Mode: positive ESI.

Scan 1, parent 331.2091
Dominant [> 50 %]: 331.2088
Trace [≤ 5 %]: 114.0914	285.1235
Composition C15H32NaO6+; not identified further. Another ion of the same compound would help confirm this. Observed at 488 s.

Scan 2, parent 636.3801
Dominant [> 50 %]: 117.0545 [C5H9O3+]
Major [20–50 %]: 89.0595 [C4H9O2+]
Minor [5–20 %]: 59.0490 [C3H7O+]	87.0439 [C4H7O2+]	133.0859 [C6H13O3+]
Trace [≤ 5 %]: 118.0578	122.0713	161.0809 [C7H13O4+]
Likely COC(=O)COCCOCCOCCOCCOCCOCCOCCOCCOCCOCCOCCOCCO (C27H54O15, [M+NH4]+). Class: Carboxylic acids and derivatives. Observed at 501 s.
Possible structures for C27H54O15 [M+NH4]+ (probability): 0.74 COC(=O)COCCOCCOCCOCCOCCOCCOCCOCCOCCOCCOCCOCCO | 0.06 O=C(O)CCOCCOCCOCCOCCOCCOCCOCCOCCOCCOCCOCCOCCO | 0.20 something else

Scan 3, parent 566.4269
Dominant [> 50 %]: 114.0912 [C6H12NO+]	209.1648 [C12H21N2O+]	322.2488 [C18H32N3O2+]	435.3330 [C24H43N4O3+ (loss of C6H13NO2)]	566.4272 [C30H56N5O5+ (precursor)]
Major [20–50 %]: 226.1913 [C12H24N3O+]	228.1595 [C12H22NO3+]	339.2748 [C18H35N4O2+]	341.2429 [C18H33N2O4+]	548.4172 [C30H54N5O4+ (loss of H2O)]
Minor [5–20 %]: 96.0804 [C6H10N+]	122.0709 [C6H8N3+]	210.1495 [C12H20NO2+]	227.1752 [C12H23N2O2+]	321.2635	323.2319 [C18H31N2O3+]	340.2581 [C18H34N3O3+]	434.3549	439.3652	452.3584 [C24H46N5O3+ (loss of C6H10O2)]	453.3433 [C24H45N4O4+ (loss of C6H11NO)]	509.2581
[M+H]+ of C30H55N5O5; best candidate, uncertain: O=C1CCCCCNC(=O)CCCCCNC(=O)CCCCCNC(=O)CCCCCNC(=O)CCCCCN1. Observed at 463 s.
Possible structures for C30H55N5O5 [M+H]+ (probability): 0.58 O=C1CCCCCNC(=O)CCCCCNC(=O)CCCCCNC(=O)CCCCCNC(=O)CCCCCN1 | 0.42 something else

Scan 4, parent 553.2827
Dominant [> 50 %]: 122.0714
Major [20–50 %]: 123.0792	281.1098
Composition C23H46NaO13+; not identified further. Another ion of the same compound would help confirm this. Observed at 466 s.

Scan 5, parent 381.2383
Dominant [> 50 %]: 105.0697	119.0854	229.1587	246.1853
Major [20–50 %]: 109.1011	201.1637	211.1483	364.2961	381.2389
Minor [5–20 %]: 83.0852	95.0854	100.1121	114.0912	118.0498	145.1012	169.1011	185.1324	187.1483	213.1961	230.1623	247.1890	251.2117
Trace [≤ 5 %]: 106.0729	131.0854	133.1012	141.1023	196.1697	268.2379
Low-mass fragments fit 169.1011 C13H13+, 145.1012 C11H13+, 119.0854 C9H11+, 118.0498 C4H8NO3+, 114.0912 C6H12NO+, 109.1011 C8H13+, 105.0697 C8H9+, 100.1121 C6H14N+, 95.0854 C7H11+, 83.0852 C6H11+. Formula candidates: C20H33N2O5+ (86% of fragment height). Observed at 490 s.

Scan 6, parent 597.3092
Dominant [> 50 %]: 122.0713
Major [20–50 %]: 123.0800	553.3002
Composition C25H50NaO14+; not identified further. Another ion of the same compound would help confirm this. Observed at 484 s.

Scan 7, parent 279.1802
Dominant [> 50 %]: 73.0646 [C4H9O+]
Major [20–50 %]: 87.0438 [C4H7O2+ (loss of C9H20O4)]	145.0859 [C7H13O3+ (loss of C6H14O3)]
Minor [5–20 %]: 59.0490 [C3H7O+]	133.0650 [C9H9O+ (loss of C4H18O5)]	173.0959	175.1118 [C12H15O+ (loss of CH12O5)]	204.0437	205.0861	219.0995	219.1367
Trace [≤ 5 %]: 85.0647	107.0489 [C7H7O+ (loss of C6H20O5)]	124.0868	147.0802	156.0114	159.0806	163.0753	177.0912 [C11H13O2+ (loss of C2H14O4)]	187.1119	191.0713	191.1062 [C12H15O2+ (loss of CH12O4)]	201.0910	215.1066	233.1137	237.1283	251.1069	261.1454
Ion C13H27O6+, likely [M+H]+ of C13H26O6; structure open. Observed at 518 s.

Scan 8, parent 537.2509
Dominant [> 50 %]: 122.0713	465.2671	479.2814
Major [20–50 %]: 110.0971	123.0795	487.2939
Composition C22H42NaO13+; not identified further. Another ion of the same compound would help confirm this. Observed at 512 s.

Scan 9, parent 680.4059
Dominant [> 50 %]: 117.0545 [C5H9O3+]
Major [20–50 %]: 89.0595 [C4H9O2+]
Minor [5–20 %]: 59.0490 [C3H7O+]	87.0438 [C4H7O2+]	133.0858 [C6H13O3+]	209.1647	210.1487 [C12H20NO2+]
Trace [≤ 5 %]: 100.1119	107.0702	118.0579	122.0713	161.0807	210.1675	211.1526	326.2784	336.2251
[M+NH4]+ of C29H58O16; best candidate, uncertain: COC(=O)COCCOCCOCCOCCOCCOCCOCCOCCOCCOCCOCCOCCOCCO. Observed at 519 s.
Possible structures for C29H58O16 [M+NH4]+ (probability): 0.66 COC(=O)COCCOCCOCCOCCOCCOCCOCCOCCOCCOCCOCCOCCOCCO | 0.03 O=C(O)CCOCCOCCOCCOCCOCCOCCOCCOCCOCCOCCOCCOCCOCCO | 0.31 something else

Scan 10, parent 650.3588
Dominant [> 50 %]: 103.0389 [C4H7O3+]	117.0546 [C5H9O3+]
Minor [5–20 %]: 59.0490 [C3H7O+]	87.0440 [C4H7O2+]	89.0596 [C4H9O2+]	122.0714	133.0860 [C6H13O3+]	161.0810 [C7H13O4+]
Trace [≤ 5 %]: 103.0752	131.0703	147.0657
Likely COC(=O)COCCOCCOCCOCCOCCOCCOCCOCCOCCOCCOCCOCC(=O)O (C27H52O16, [M+NH4]+). Observed at 515 s.
Possible structures for C27H52O16 [M+NH4]+ (probability): 0.71 COC(=O)COCCOCCOCCOCCOCCOCCOCCOCCOCCOCCOCCOCC(=O)O | 0.29 something else

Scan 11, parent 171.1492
Dominant [> 50 %]: 171.1493 [C9H19N2O+ (precursor)]
Major [20–50 %]: 89.0708 [C3H9N2O+ (loss of C6H10)]
Minor [5–20 %]: 72.0443 [C3H6NO+ (loss of C6H13N)]	83.0854 [C6H11+ (loss of C3H8N2O)]
Trace [≤ 5 %]: 113.0233	128.0622	143.0855	143.1263	156.0935
Ion C9H19N2O+, likely [M+H]+ of C9H18N2O; structure open. Observed at 467 s.
Possible structures for C9H18N2O [M+H]+ (probability): 0.27 3-Cyclohexyl-1,1-dimethylurea, CN(C)C(=O)NC1CCCCC1 | 0.73 something else

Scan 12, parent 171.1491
Dominant [> 50 %]: 171.1491 [C9H19N2O+ (precursor)]
Major [20–50 %]: 89.0707 [C3H9N2O+ (loss of C6H10)]
Minor [5–20 %]: 72.0442 [C3H6NO+ (loss of C6H13N)]	83.0853 [C6H11+ (loss of C3H8N2O)]
Trace [≤ 5 %]: 113.0231	143.0853	156.0932
Ion C9H19N2O+, likely [M+H]+ of C9H18N2O; structure open. Observed at 477 s.
Possible structures for C9H18N2O [M+H]+ (probability): 0.28 3-Cyclohexyl-1,1-dimethylurea, CN(C)C(=O)NC1CCCCC1 | 0.72 something else

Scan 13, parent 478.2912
Dominant [> 50 %]: 460.2807 [C25H38N3O5+ (loss of H2O)]	478.2912 [C25H40N3O6+ (precursor)]
Major [20–50 %]: 461.2838
Minor [5–20 %]: 102.0660 [C3H8N3O+]	460.2271
Trace [≤ 5 %]: 436.2699	443.2538 [C25H35N2O5+ (loss of H2O + NH3)]	460.2002
Ion C25H40N3O6+, likely [M+H]+ of C25H39N3O6; structure open. Observed at 509 s.

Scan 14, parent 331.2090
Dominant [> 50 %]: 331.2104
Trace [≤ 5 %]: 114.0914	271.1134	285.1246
Composition C15H32NaO6+; not identified further. Another ion of the same compound would help confirm this. Observed at 486 s.

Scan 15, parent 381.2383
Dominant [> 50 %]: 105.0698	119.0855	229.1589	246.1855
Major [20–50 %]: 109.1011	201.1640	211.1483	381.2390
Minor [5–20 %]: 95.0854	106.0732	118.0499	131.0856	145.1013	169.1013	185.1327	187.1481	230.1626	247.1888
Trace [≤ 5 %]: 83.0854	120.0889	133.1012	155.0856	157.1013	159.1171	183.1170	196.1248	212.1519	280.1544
Formula candidates: C20H33N2O5+ (91% of fragment height). Top candidate: [M+H]+ of C20H32N2O5. Under C20H33N2O5+: peaks explained: 246.1855 C16H24NO+, 229.1589 C16H21O+, 201.1640 C15H21+, 187.1481 C14H19+, 185.1327 C14H17+, 169.1013 C13H13+, 145.1013 C11H13+, 133.1012 C10H13+, 131.0856 C10H11+, 119.0855 C9H11+, 118.0499 C4H8NO3+, 109.1011 C8H13+, 105.0698 C8H9+, 95.0854 C7H11+, 83.0854 C6H11+. Observed at 473 s.

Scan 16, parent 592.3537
Dominant [> 50 %]: 117.0545 [C5H9O3+]
Major [20–50 %]: 89.0595 [C4H9O2+]
Minor [5–20 %]: 59.0489 [C3H7O+]	87.0440 [C4H7O2+]	133.0859 [C6H13O3+]	140.1071	161.0811 [C7H13O4+]	166.1226 [C10H16NO+]
Trace [≤ 5 %]: 107.0702	122.0713	177.1119
Likely COC(=O)COCCOCCOCCOCCOCCOCCOCCOCCOCCOCCOCCO (C25H50O14, [M+NH4]+). Observed at 473 s.
Possible structures for C25H50O14 [M+NH4]+ (probability): 0.71 COC(=O)COCCOCCOCCOCCOCCOCCOCCOCCOCCOCCOCCO | 0.03 O=C(O)CCOCCOCCOCCOCCOCCOCCOCCOCCOCCOCCOCCO | 0.26 something else

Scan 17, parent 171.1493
Dominant [> 50 %]: 171.1491 [C9H19N2O+ (precursor)]
Major [20–50 %]: 89.0707 [C3H9N2O+ (loss of C6H10)]
Minor [5–20 %]: 72.0442 [C3H6NO+ (loss of C6H13N)]	83.0853 [C6H11+ (loss of C3H8N2O)]
Trace [≤ 5 %]: 113.0231	143.0854	143.1261	156.0932
Ion C9H19N2O+, likely [M+H]+ of C9H18N2O; structure open. Observed at 468 s.
Possible structures for C9H18N2O [M+H]+ (probability): 0.27 3-Cyclohexyl-1,1-dimethylurea, CN(C)C(=O)NC1CCCCC1 | 0.73 something else

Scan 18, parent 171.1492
Dominant [> 50 %]: 171.1492 [C9H19N2O+ (precursor)]
Major [20–50 %]: 89.0707 [C3H9N2O+ (loss of C6H10)]
Minor [5–20 %]: 72.0442 [C3H6NO+ (loss of C6H13N)]	83.0854 [C6H11+ (loss of C3H8N2O)]
Trace [≤ 5 %]: 113.0233	143.0857	156.0933
Ion C9H19N2O+, likely [M+H]+ of C9H18N2O; structure open. Observed at 476 s.
Possible structures for C9H18N2O [M+H]+ (probability): 0.28 3-Cyclohexyl-1,1-dimethylurea, CN(C)C(=O)NC1CCCCC1 | 0.72 something else

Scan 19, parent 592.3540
Dominant [> 50 %]: 117.0546 [C5H9O3+]
Major [20–50 %]: 89.0596 [C4H9O2+]
Minor [5–20 %]: 59.0490 [C3H7O+]	87.0440 [C4H7O2+]	133.0859 [C6H13O3+]	161.0813 [C7H13O4+]
Trace [≤ 5 %]: 107.0700	140.1066
Likely COC(=O)COCCOCCOCCOCCOCCOCCOCCOCCOCCOCCOCCO (C25H50O14, [M+NH4]+). Observed at 483 s.
Possible structures for C25H50O14 [M+NH4]+ (probability): 0.73 COC(=O)COCCOCCOCCOCCOCCOCCOCCOCCOCCOCCOCCO | 0.27 something else

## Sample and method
Source given for the study: environmental samples
Acquired on: Q Exactive
Preparation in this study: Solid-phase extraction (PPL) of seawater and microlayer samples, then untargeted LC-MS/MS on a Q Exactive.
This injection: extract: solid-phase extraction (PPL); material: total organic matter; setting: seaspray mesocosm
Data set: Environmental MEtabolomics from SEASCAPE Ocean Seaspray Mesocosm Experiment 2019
